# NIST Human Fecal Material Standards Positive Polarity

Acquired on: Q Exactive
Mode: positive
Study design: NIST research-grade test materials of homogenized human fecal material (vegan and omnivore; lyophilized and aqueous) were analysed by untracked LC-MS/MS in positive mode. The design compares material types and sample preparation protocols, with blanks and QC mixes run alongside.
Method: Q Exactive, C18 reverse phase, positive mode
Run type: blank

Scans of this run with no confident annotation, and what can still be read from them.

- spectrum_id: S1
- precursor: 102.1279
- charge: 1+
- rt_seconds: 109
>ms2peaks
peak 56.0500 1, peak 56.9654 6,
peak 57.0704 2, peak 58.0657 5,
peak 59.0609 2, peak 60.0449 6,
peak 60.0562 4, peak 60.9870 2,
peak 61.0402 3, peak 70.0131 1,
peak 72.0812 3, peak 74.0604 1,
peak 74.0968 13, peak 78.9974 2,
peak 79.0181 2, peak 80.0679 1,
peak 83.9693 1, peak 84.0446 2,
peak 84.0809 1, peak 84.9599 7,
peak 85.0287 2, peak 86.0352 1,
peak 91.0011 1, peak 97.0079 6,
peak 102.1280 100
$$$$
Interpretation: Ion C6H16N+, likely [M+H]+ of C6H15N; structure open.

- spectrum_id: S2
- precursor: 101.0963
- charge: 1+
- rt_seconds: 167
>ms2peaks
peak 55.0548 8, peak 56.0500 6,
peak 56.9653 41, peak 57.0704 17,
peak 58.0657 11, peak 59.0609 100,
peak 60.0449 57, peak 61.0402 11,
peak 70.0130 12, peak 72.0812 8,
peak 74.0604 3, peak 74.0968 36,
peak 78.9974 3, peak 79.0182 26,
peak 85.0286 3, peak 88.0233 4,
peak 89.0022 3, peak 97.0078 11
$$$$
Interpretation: Composition C6H13O+; not identified further. This scan alone may not settle the call. Some main peaks are unassigned, so the spectrum may be mixed.

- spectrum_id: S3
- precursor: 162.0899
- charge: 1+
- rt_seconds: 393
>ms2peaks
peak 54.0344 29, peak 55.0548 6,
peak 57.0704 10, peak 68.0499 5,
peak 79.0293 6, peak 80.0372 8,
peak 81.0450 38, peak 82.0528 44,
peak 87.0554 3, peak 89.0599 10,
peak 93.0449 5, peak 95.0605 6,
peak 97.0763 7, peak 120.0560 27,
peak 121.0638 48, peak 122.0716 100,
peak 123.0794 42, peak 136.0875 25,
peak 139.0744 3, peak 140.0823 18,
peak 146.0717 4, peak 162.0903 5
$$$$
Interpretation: Low-mass fragments fit 95.0605 C5H7N2+, 89.0599 C4H9O2+, 68.0499 C4H6N+, 57.0704 C4H9+, 55.0548 C4H7+, 54.0344 C3H4N+.

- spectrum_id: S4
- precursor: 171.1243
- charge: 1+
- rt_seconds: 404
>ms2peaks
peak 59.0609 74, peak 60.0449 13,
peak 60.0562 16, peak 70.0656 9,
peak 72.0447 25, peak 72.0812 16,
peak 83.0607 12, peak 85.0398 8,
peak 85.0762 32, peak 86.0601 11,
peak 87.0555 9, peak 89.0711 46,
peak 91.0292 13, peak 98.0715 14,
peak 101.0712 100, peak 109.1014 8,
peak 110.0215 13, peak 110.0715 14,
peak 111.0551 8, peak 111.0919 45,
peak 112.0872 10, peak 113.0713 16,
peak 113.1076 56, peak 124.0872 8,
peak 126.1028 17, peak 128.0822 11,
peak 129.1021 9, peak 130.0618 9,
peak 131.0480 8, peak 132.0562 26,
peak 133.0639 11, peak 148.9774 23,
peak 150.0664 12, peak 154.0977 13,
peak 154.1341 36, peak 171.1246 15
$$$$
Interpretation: Ion C7H15N4O+, likely [M+H]+ of C7H14N4O; structure open. Estimated probability 0.79.
Peaks:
  59.0609 C2H7N2+
  60.0449 C2H6NO+
  70.0656 C4H8N+
  72.0447 C3H6NO+
  72.0812 C4H10N+
  83.0607 C4H7N2+
  85.0398 C3H5N2O+
  85.0762 C4H9N2+
  86.0601 C4H8NO+
  87.0555 C3H7N2O+
  89.0711 C3H9N2O+
  91.0292 C5H3N2+
  98.0715 C4H8N3+
  101.0712 C4H9N2O+
  110.0715 C5H8N3+
  111.0551 C5H7N2O+
  111.0919 C6H11N2+
  112.0872 C5H10N3+
  113.0713 C5H9N2O+
  113.1076 C6H13N2+
  124.0872 C6H10N3+
  126.1028 C6H12N3+
  128.0822 C5H10N3O+
  129.1021 C6H13N2O+
  154.0977 C7H12N3O+
  171.1246 C7H15N4O+ (precursor)
